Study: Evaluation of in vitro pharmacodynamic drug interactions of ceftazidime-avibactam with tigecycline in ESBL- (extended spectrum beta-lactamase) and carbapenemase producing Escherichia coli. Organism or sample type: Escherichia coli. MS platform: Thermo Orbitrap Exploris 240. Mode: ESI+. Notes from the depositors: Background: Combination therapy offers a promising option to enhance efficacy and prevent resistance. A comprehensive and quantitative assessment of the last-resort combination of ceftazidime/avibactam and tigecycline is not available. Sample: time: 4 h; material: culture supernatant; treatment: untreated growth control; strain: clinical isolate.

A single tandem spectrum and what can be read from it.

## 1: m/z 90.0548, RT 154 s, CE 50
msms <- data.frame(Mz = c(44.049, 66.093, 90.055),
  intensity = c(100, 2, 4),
  ion = c("C2H6N+ (loss of CH2O2)", NA, "C3H8NO2+ (precursor)"))
Annotation: C3H8NO2+; most likely C3H7NO2 as [M+H]+. No structure assigned. A better scan would help confirm this. (p = 0.78).
Chance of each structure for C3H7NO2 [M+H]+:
- Alanine, CC(N)C(=O)O, p=0.31
- something else, p=0.69
